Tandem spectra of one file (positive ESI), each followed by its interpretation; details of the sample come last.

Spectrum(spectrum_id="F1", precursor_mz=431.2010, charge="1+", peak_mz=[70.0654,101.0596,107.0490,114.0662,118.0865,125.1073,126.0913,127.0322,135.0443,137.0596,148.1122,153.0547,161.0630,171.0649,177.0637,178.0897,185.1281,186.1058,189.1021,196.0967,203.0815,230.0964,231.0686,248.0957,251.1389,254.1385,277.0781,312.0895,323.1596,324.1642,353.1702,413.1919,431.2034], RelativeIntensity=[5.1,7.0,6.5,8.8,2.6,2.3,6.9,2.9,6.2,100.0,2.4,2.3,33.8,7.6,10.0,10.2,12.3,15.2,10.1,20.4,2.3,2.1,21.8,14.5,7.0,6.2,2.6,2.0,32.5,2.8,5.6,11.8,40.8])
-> Precursor loses H2O to 413.1919. Low-mass fragments fit 126.0913 C7H12NO+, 114.0662 C4H8N3O+, 107.0490 C7H7O+, 101.0596 C5H9O2+, 70.0654 C4H8N+. Formula: undetermined. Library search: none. Retention time: 0.6 min.

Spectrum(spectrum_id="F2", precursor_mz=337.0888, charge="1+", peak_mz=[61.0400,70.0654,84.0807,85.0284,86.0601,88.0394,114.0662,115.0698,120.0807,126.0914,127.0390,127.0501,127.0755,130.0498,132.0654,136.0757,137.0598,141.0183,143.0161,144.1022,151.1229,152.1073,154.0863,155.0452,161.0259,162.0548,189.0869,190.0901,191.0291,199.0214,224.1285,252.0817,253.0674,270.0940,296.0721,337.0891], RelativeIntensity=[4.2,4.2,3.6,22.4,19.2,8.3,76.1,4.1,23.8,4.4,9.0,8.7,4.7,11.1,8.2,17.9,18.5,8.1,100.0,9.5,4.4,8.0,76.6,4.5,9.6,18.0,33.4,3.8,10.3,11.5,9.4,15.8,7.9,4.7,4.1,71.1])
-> Low-mass fragments fit 154.0863 C8H12NO2+, 141.0183 C6H5O4+, 136.0757 C8H10NO+, 132.0654 C5H10NO3+, 130.0498 C5H8NO3+, 127.0501 C5H7N2O2+, 127.0390 C6H7O3+, 120.0807 C8H10N+, 114.0662 C4H8N3O+, 88.0394 C3H6NO2+, 86.0601 C4H8NO+, 85.0284 C4H5O2+. Possible markers: 136.0757 (tyrosine immonium), 120.0807 (phenylalanine immonium). Formula: undetermined. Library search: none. Retention time: 0.6 min.

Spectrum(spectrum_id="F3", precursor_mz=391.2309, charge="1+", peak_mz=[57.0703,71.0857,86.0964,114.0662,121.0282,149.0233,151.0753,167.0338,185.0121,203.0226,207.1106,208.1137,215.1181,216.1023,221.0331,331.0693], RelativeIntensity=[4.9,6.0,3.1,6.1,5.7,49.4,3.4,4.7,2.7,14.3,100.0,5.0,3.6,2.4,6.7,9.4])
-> Best ion formula, uncertain: C18H32N4NaO4+. Confidence 0.82. Retention time: 0.7 min.
Fragment ions: 207.1106 = C9H16N2NaO2+ | 167.0338 = C8H7O4+ | 149.0233 = C8H5O3+ | 121.0282 = C7H5O2+ | 114.0662 = C4H8N3O+ | 71.0857 = C5H11+ | 57.0703 = C4H9+

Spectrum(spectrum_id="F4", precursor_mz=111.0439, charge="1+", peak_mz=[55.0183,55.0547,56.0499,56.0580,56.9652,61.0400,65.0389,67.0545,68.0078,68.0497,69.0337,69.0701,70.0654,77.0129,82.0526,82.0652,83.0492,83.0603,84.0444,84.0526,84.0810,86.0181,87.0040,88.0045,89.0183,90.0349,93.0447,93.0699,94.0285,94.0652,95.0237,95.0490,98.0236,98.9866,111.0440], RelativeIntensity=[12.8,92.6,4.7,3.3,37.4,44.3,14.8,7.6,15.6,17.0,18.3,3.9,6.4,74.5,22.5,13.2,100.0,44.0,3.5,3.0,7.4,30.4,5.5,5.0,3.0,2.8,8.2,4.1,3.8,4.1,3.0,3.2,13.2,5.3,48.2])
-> C6H7O2+; most likely C6H6O2 as [M+H]+. No structure assigned. Retention time: 0.7 min.

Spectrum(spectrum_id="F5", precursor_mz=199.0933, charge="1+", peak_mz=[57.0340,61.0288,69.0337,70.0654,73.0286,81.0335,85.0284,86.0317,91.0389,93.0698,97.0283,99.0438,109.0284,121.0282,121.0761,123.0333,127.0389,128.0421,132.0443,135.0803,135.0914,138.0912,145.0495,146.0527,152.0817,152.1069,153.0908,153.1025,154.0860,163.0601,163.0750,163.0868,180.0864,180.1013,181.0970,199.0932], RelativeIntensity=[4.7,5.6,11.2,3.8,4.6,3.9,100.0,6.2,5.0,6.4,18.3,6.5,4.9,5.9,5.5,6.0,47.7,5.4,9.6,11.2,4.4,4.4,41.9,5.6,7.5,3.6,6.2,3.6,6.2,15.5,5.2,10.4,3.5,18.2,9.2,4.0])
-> Low-mass fragments fit 154.0860 C8H12NO2+, 152.0817 C7H10N3O+, 127.0389 C6H7O3+, 121.0761 C7H9N2+, 61.0288 C2H5O2+. Formula: undetermined. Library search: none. Retention time: 0.7 min.

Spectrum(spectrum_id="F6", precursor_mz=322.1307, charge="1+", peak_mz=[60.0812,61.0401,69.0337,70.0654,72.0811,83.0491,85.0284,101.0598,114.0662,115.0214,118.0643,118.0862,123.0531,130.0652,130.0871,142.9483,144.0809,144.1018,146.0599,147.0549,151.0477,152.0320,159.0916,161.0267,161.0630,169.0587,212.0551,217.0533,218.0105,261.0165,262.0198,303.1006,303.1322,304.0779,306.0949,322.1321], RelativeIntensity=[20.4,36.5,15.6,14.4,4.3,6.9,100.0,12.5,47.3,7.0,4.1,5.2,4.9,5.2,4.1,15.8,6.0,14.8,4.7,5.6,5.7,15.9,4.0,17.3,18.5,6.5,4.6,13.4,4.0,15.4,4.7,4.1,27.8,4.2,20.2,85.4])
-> Low-mass fragments fit 144.1018 C7H14NO2+, 144.0809 C10H10N+, 130.0652 C9H8N+, 118.0862 C5H12NO2+, 114.0662 C4H8N3O+, 101.0598 C5H9O2+, 85.0284 C4H5O2+, 83.0491 C5H7O+, 70.0654 C4H8N+, 69.0337 C4H5O+, 60.0812 C3H10N+. Possible markers: 85.0284 (the acylcarnitine marker). Formula: undetermined. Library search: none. Retention time: 0.7 min.

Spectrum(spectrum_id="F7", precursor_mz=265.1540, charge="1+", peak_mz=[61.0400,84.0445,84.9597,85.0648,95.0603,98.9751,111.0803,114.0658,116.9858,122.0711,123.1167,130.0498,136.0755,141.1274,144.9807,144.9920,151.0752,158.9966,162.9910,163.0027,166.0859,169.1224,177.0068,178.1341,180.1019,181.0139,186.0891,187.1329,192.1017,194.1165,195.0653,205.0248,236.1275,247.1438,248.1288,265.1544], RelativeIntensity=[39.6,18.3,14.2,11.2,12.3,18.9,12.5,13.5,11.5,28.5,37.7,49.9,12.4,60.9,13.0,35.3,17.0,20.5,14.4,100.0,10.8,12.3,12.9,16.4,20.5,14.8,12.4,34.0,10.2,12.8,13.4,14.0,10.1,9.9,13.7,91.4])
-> Low-mass fragments fit 169.1224 C10H17O2+, 141.1274 C9H17O+, 136.0755 C8H10NO+, 130.0498 C5H8NO3+, 123.1167 C9H15+, 114.0658 C4H8N3O+, 111.0803 C7H11O+, 95.0603 C5H7N2+, 85.0648 C5H9O+, 84.0445 C4H6NO+. Possible markers: 84.0445 (glutamate or glutamine fragment). Formula: undetermined. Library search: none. Retention time: 0.7 min.

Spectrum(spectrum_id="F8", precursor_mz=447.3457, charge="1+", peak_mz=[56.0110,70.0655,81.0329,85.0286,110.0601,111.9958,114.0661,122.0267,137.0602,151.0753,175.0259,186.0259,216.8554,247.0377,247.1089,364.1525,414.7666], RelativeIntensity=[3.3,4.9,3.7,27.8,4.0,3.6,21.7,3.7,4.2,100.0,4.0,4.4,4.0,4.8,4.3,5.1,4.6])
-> Best ion formula, uncertain: C28H47O4+. Confidence 0.67. Retention time: 0.7 min.
Fragment ions: 151.0753 = C9H11O2+ | 137.0602 = C8H9O2+ | 85.0286 = C4H5O2+
Candidates for C28H46O4 [M+H]+, with the chance of each: 13'-Carboxy-gamma-tocopherol, Cc1c(O)cc2c(c1C)OC(C)(CCCC(C)CCCC(C)CCCC(C)C(=O)O)CC2: 0.16 | Cc1cc(O)cc2c1OC(C)(CCCC(C)CCCC(C)CCC(C)C(C)C(=O)O)CC2: 0.04 | something else: 0.80

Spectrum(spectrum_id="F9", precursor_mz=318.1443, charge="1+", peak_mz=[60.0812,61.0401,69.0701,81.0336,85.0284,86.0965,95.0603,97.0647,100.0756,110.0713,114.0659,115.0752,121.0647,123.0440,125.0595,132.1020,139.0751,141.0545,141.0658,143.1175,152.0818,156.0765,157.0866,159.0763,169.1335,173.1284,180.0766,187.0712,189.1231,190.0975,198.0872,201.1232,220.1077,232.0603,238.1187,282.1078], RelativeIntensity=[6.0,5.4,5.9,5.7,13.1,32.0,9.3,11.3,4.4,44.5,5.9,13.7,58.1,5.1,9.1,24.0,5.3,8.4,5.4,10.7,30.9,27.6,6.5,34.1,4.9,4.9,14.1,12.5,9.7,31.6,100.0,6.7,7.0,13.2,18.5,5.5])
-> C16H20N3O4+; most likely C16H19N3O4 as [M+H]+. No structure assigned. Confidence 0.84. Retention time: 0.7 min.
Fragment ions: 238.1187 = C11H16N3O3+ (loss of C5H4O) | 232.0603 = C12H10NO4+ (loss of C4H10N2) | 220.1077 = C11H14N3O2+ (loss of C5H6O2) | 198.0872 = C8H12N3O3+ | 190.0975 = C10H12N3O+ | 187.0712 = C7H11N2O4+ | 180.0766 = C8H10N3O2+ | 159.0763 = C6H11N2O3+ | 157.0866 = C8H13O3+ | 156.0765 = C6H10N3O2+ | 152.0818 = C7H10N3O+ | 143.1175 = C7H15N2O+ | 141.0658 = C6H9N2O2+ | 141.0545 = C7H9O3+ | 139.0751 = C8H11O2+ | 132.1020 = C6H14NO2+ | 125.0595 = C7H9O2+ | 123.0440 = C7H7O2+ | 121.0647 = C8H9O+ | 115.0752 = C6H11O2+ | 114.0659 = C4H8N3O+ | 110.0713 = C5H8N3+ | 100.0756 = C5H10NO+ | 97.0647 = C6H9O+ | 95.0603 = C5H7N2+ | 86.0965 = C5H12N+ | 85.0284 = C4H5O2+ | 81.0336 = C5H5O+ | 69.0701 = C5H9+ | 60.0812 = C3H10N+

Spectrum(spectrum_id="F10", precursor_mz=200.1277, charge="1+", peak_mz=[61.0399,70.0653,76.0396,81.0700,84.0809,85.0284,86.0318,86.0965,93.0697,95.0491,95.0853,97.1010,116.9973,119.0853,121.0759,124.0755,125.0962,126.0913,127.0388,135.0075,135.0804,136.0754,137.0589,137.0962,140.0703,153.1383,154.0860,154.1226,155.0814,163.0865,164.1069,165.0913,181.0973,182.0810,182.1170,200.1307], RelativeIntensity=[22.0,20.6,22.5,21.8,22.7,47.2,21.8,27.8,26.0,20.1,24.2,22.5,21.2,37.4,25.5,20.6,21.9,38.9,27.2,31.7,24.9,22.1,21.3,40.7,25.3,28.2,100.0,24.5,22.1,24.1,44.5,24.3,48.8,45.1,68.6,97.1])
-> Precursor loses H2O to 182.1170, 2 H2O to 164.1069, CH2O2 to 154.1226, C2H6O to 154.0860. Low-mass fragments fit 155.0814 C7H11N2O2+, 154.1226 C9H16NO+, 154.0860 C8H12NO2+, 140.0703 C7H10NO2+, 137.0962 C9H13O+, 127.0388 C6H7O3+, 126.0913 C7H12NO+, 125.0962 C8H13O+, 124.0755 C7H10NO+, 121.0759 C7H9N2+, 97.1010 C7H13+, 95.0853 C7H11+, 95.0491 C6H7O+, 93.0697 C7H9+, 86.0965 C5H12N+, 85.0284 C4H5O2+, 84.0809 C5H10N+, 81.0700 C6H9+, 76.0396 C2H6NO2+, 70.0653 C4H8N+. Possible markers: 86.0965 (leucine or isoleucine immonium), 84.0809 (lysine or pipecolate immonium), 70.0653 (proline immonium). Formula: undetermined. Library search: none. Retention time: 0.7 min.

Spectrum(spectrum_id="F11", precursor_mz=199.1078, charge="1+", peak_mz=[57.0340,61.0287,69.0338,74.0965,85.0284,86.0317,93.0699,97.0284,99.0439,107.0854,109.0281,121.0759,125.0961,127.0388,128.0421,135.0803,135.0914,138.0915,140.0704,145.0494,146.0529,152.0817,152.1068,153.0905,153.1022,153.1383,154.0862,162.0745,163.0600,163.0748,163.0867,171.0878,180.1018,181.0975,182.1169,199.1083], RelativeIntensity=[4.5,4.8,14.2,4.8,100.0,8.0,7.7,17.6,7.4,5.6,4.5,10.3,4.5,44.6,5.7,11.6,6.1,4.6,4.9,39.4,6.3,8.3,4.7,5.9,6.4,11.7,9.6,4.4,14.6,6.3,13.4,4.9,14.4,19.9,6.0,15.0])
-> Precursor loses H2O to 181.0975, 2 H2O to 163.0867. Low-mass fragments fit 154.0862 C8H12NO2+, 153.1022 C8H13N2O+, 152.0817 C7H10N3O+, 135.0914 C8H11N2+, 135.0803 C9H11O+, 127.0388 C6H7O3+, 121.0759 C7H9N2+, 107.0854 C8H11+, 99.0439 C5H7O2+, 97.0284 C5H5O2+, 93.0699 C7H9+, 85.0284 C4H5O2+, 69.0338 C4H5O+. Formula: undetermined. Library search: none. Retention time: 0.8 min.

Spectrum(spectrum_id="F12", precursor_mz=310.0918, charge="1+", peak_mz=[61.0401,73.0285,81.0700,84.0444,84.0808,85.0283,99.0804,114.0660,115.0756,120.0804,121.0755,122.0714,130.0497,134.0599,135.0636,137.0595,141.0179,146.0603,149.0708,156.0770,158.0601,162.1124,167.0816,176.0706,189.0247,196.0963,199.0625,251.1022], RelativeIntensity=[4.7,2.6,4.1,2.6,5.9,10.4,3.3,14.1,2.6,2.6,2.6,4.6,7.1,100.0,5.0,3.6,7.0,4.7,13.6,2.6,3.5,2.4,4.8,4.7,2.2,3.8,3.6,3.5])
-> [M+H]+ of C14H15NO7; a weak lead is Indoxyl-beta-glucuronide, O=C(O)C1OC(Oc2c[nH]c3ccccc23)C(O)C(O)C1O or something close to it. Confidence 0.55. Retention time: 0.8 min.
Fragment ions: 176.0706 = C10H10NO2+ | 146.0603 = C9H8NO+ | 141.0179 = C6H5O4+ | 134.0599 = C8H8NO+ | 130.0497 = C5H8NO3+ | 85.0283 = C4H5O2+ | 84.0808 = C5H10N+ | 81.0700 = C6H9+
Candidates for C14H15NO7 [M+H]+, with the chance of each: Indoxyl-beta-glucuronide, O=C(O)C1OC(Oc2c[nH]c3ccccc23)C(O)C(O)C1O: 0.23 | O=C(Oc1c[nH]c2ccccc12)C1OC(O)(CO)C(O)C1O: 0.05 | something else: 0.72

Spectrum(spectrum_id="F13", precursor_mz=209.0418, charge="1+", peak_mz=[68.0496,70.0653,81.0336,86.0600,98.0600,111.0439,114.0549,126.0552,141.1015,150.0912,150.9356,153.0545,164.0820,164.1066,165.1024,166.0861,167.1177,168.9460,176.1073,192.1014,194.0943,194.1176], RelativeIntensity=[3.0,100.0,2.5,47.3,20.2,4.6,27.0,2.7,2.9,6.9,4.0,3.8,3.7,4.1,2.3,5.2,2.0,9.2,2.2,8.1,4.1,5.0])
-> Formula: undetermined. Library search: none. Retention time: 0.8 min.

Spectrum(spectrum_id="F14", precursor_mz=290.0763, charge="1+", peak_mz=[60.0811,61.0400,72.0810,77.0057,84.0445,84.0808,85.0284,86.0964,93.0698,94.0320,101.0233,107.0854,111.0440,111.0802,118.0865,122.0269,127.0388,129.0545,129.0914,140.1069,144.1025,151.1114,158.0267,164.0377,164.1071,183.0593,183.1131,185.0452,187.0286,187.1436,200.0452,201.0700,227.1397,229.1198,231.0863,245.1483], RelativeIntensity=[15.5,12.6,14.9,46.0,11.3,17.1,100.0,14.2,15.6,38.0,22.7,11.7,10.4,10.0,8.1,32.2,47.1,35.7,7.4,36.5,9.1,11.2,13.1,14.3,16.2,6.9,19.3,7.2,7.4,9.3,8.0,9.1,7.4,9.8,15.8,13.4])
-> Low-mass fragments fit 129.0545 C6H9O3+, 127.0388 C6H7O3+, 111.0802 C7H11O+, 111.0440 C6H7O2+, 101.0233 C4H5O3+, 93.0698 C7H9+, 86.0964 C5H12N+, 85.0284 C4H5O2+, 84.0808 C5H10N+, 84.0445 C4H6NO+, 72.0810 C4H10N+, 60.0811 C3H10N+. Possible markers: 85.0284 (the acylcarnitine marker), 84.0808 (lysine or pipecolate immonium). Formula: undetermined. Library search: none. Retention time: 0.8 min.

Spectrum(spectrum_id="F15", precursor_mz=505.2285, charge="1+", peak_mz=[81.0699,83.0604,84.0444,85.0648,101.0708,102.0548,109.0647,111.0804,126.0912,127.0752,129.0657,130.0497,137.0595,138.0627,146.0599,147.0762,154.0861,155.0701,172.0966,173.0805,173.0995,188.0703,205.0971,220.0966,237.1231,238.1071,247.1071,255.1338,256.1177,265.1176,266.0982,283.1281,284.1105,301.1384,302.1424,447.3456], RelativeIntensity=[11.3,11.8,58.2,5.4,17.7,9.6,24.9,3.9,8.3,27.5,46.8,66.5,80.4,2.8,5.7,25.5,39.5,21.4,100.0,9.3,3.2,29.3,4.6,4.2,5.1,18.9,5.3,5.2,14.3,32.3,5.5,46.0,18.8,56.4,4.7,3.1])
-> C24H33N4O8+; most likely C24H32N4O8 as [M+H]+. No structure assigned. Confidence 0.79. Retention time: 0.8 min.
Fragment ions: 301.1384 = C13H21N2O6+ | 284.1105 = C11H16N4O5+• | 283.1281 = C13H19N2O5+ | 266.0982 = C8H16N3O7+ | 265.1176 = C13H17N2O4+ | 256.1177 = C12H18NO5+ | 255.1338 = C12H19N2O4+ | 247.1071 = C13H15N2O3+ | 238.1071 = C12H16NO4+ | 237.1231 = C12H17N2O3+ | 220.0966 = C12H14NO3+ | 205.0971 = C11H13N2O2+ | 188.0703 = C11H10NO2+ | 173.0805 = C8H13O4+ | 172.0966 = C8H14NO3+ | 155.0701 = C8H11O3+ | 154.0861 = C8H12NO2+ | 147.0762 = C5H11N2O3+ | 146.0599 = C9H8NO+ | 137.0595 = C8H9O2+ | 130.0497 = C5H8NO3+ | 129.0657 = C5H9N2O2+ | 127.0752 = C7H11O2+ | 126.0912 = C7H12NO+ | 109.0647 = C7H9O+ | 102.0548 = C4H8NO2+ | 101.0708 = C4H9N2O+ | 85.0648 = C5H9O+ | 84.0444 = C4H6NO+ | 83.0604 = C4H7N2+ | 81.0699 = C6H9+

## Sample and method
Organism or sample type: Homo sapiens
Instrument: Q Exactive
Method: C18 RP-UHPLC, positive mode, Q Exactive
Material: urine
Clinical group: type 1 diabetes, overweight
Project: IIN - Seed Urine Data
